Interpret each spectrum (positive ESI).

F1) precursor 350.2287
214.006 100
100.076 85 C5H10NO+
171.149 47 C9H19N2O+ (loss of C6H13NO5)
114.091 36 C6H12NO+
216.124 36 C10H18NO4+ (loss of C5H14N2O2)
234.134 35 C10H20NO5+ (loss of C5H12N2O)
84.081 27 C5H10N+
169.133 26 C9H17N2O+ (loss of C6H15NO5)
212.176 16 C11H22N3O+ (loss of C4H10O5)
230.186 15 C11H24N3O2+ (loss of C4H8O4)
Result: Ion C15H32N3O6+, likely [M+H]+ of C15H31N3O6; structure open. Retention 0.3 min.

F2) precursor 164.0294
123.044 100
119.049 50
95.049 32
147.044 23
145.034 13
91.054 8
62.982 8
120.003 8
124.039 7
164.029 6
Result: Small ions: 91.054 C7H7+. Retention 0.3 min.

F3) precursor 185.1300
86.097 100 C5H12N+ (loss of C4H5NO2)
72.081 19 C4H10N+ (loss of C5H7NO2)
84.960 13
124.076 13 C7H10NO+ (loss of C2H7NO)
157.134 10 C8H17N2O+ (loss of CO)
126.091 6 C7H12NO+ (loss of C2H5NO)
138.055 6
96.045 5 C5H6NO+ (loss of C4H11NO)
185.128 4 C9H17N2O2+ (precursor)
84.045 4
Result: Ion C9H17N2O2+, likely [M+H]+ of C9H16N2O2; structure open. Class: Carboxylic acids and derivatives. Retention 0.6 min.

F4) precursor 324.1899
324.190 100 C14H27N3NaO4+ (precursor)
86.097 15 C5H12N+
70.066 10 C4H8N+
72.081 8 C4H10N+
54.006 5
63.030 5
51.898 4
Result: Ion C14H27N3NaO4+, likely [M+Na]+ of C14H27N3O4; structure open. This scan alone may not settle the call. Retention 2.2 min.

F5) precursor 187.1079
72.081 100 C4H10N+ (loss of C4H5NO3)
70.065 91 C4H8N+ (loss of C4H7NO3)
142.086 64 C7H12NO2+ (loss of CH3NO)
88.022 34
127.087 31 C6H11N2O+ (loss of C2H4O2)
187.109 14 C8H15N2O3+ (precursor)
124.075 12 C7H10NO+ (loss of CH5NO2)
96.081 11 C6H10N+ (loss of C2H5NO3)
86.096 11 C5H12N+ (loss of C3H3NO3)
141.066 10 C6H9N2O2+ (loss of C2H6O)
Result: Ion C8H15N2O3+, likely [M+H]+ of C8H14N2O3; structure open. Retention 2.2 min.
Structure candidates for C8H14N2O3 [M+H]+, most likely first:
- H-pro-ala-oh, CC(NC(=O)C1CCCN1)C(=O)O 0.33
- 3-(hydroxymethyl)-6-propan-2-ylpiperazine-2,5-dione, CC(C)C1NC(=O)C(CO)NC1=O 0.03
- none of these 0.64

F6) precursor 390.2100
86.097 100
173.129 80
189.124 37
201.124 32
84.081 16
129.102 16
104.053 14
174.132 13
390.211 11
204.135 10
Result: Small ions: 173.129 C8H17N2O2+, 129.102 C6H13N2O+, 86.097 C5H12N+, 84.081 C5H10N+. Commonly read as 86.097 (leucine or isoleucine immonium), 84.081 (lysine or pipecolate immonium), though other structures fit. Retention 2.6 min.

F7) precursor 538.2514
70.065 100 C4H8N+
86.097 78 C5H12N+
110.071 34 C5H8N3+
120.081 27 C8H10N+
207.113 27 C11H15N2O2+
72.081 15 C4H10N+
155.081 14 C7H11N2O2+
129.103 10 C6H13N2O+
84.081 9 C5H10N+
424.704 8
Result: Ion C24H36N5O9+, likely [M+H]+ of C24H35N5O9; structure open. Class: Polypeptides. This scan alone may not settle the call. Retention 3.0 min.
Structure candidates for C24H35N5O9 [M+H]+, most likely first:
- CC(C)CC(NC(=O)C(CC(=O)O)NC(=O)CNC(=O)C(Cc1ccccc1)NC(=O)C(N)CO)C(=O)O (in silico) 0.08
- CCC(C)C(NC(=O)C(CC(=O)O)NC(=O)CNC(=O)C(Cc1ccccc1)NC(=O)C(N)CO)C(=O)O (in silico) 0.03
- none of these 0.89

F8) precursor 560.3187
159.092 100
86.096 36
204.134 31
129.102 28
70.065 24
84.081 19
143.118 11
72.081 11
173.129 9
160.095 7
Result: Small ions: 173.129 C8H17N2O2+, 159.092 C10H11N2+, 143.118 C7H15N2O+, 129.102 C6H13N2O+, 86.096 C5H12N+, 84.081 C5H10N+, 72.081 C4H10N+, 70.065 C4H8N+. Commonly read as 159.092 (tryptophan immonium), 86.096 (leucine or isoleucine immonium), 84.081 (lysine or pipecolate immonium), though other structures fit. Retention 3.1 min.

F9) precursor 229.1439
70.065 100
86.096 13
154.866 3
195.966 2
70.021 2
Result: Ranked ion formulas (unconfirmed): C13H17N4+, score 0.15. Small ions: 86.096 C5H12N+, 70.065 C4H8N+. Commonly read as 70.065 (proline immonium), though other structures fit. Retention 3.3 min.

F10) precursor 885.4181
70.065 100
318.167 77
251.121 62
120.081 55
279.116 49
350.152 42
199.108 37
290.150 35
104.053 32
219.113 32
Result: Small ions: 120.081 C8H10N+, 70.065 C4H8N+. Commonly read as 120.081 (phenylalanine immonium), 70.065 (proline immonium), though other structures fit. Retention 3.4 min.

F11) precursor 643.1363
333.063 100
86.097 30 C5H12N+
70.065 13 C4H8N+
514.927 7
206.889 6
102.894 6
64.039 6 CH6NO2+
54.052 6
52.898 5
Result: Likely Sulfadimethoxine, COc1cc(NS(=O)(=O)c2ccc(N)cc2)nc(OC)n1 (C12H14N4O4S, [2M+Na]+). Class: Benzene and substituted derivatives. Another ion of the same compound would help confirm this. Retention 3.6 min.

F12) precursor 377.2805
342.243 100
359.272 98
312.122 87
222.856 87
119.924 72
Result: Ion formula probably C22H37N2O3+. This scan alone may not settle the call. Retention 4.3 min.

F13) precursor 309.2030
309.202 100 C16H30NaO4+ (precursor)
159.117 12 C12H15+ (loss of C4H15NaO4)
199.148 11 C15H19+ (loss of CH11NaO4)
95.086 10 C7H11+
81.070 6 C6H9+
147.117 6 C11H15+ (loss of C5H15NaO4)
109.102 5 C8H13+
213.164 5 C16H21+ (loss of H9NaO4)
143.086 4 C11H11+ (loss of C5H19NaO4)
145.100 4 C11H13+ (loss of C5H17NaO4)
Result: Ion formula probably C16H30NaO4+. This scan alone may not settle the call. Retention 4.7 min.

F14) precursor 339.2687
339.268 100 C24H35O+ (precursor)
321.258 59 C24H33+ (loss of H2O)
185.132 8 C14H17+ (loss of C10H18O)
173.132 8 C13H17+ (loss of C11H18O)
81.070 6 C6H9+
121.102 6 C9H13+
294.869 5
95.085 5 C7H11+
54.914 4
Result: Ion formula probably C24H35O+. This scan alone may not settle the call. Retention 6.4 min.

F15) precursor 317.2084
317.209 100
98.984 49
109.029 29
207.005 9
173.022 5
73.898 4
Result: Ranked ion formulas (unconfirmed): C18H30NaO3+, score 0.25. Small ions: 109.029 C6H5O2+. Retention 6.6 min.

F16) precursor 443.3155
151.075 100 C9H11O2+
95.085 13 C7H11+
109.101 11 C8H13+
202.942 7
265.010 7
323.850 7
371.271 7
171.896 7
191.107 7 C12H15O2+
195.852 7
Result: [M+H]+ of C28H42O4; a weak lead is COc1cc(C)c2c(c1)CCC(C)(CCC=C(C)CCC=C(C)CCCC(C)C(=O)O)O2 or something close to it. Class: Prenol lipids. This scan alone may not settle the call. Retention 7.6 min.
Structure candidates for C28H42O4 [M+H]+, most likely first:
- CC(=CCCC1(C)CCc2c(C)c(O)cc(C)c2O1)CCC=C(C)CCCC(C)C(=O)O 0.12
- CC(=CCCC1(C)CCc2cc(O)c(C)c(C)c2O1)CCC=C(C)CCCC(C)C(=O)O (in silico) 0.09
- COC(=O)C(C)CCCC(C)=CCCC(C)=CCCC1(C)CCc2cc(O)cc(C)c2O1 0.08
- COc1cc(C)c2c(c1)CCC(C)(CCC=C(C)CCC=C(C)CCCC(C)C(=O)O)O2 0.06
- none of these 0.65

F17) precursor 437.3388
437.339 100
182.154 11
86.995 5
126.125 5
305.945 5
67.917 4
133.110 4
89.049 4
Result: Composition C28H46NaO2+; not identified further. Another ion of the same compound would help confirm this. Retention 8.8 min.

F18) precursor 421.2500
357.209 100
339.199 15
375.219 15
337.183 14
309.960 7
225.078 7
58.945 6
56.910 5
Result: Ranked ion formulas (unconfirmed): C26H33N2O3+, score 0.14. Retention 8.8 min.

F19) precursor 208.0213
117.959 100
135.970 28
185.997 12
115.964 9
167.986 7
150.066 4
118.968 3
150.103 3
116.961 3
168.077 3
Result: Reads as inorganic or metal-containing ion. Retention 9.0 min.

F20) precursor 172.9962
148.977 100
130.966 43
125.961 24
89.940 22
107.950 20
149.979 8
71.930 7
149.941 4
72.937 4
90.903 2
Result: Reads as inorganic or metal-containing ion. Retention 12.2 min.

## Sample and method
Species: Rattus
MS platform: Q Exactive
Preparation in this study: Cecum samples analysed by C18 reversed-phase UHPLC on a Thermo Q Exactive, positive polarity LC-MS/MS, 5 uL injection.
Material: cecum
Method: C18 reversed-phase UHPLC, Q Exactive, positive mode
Dataset: SEED - Rat Cecum
MassIVE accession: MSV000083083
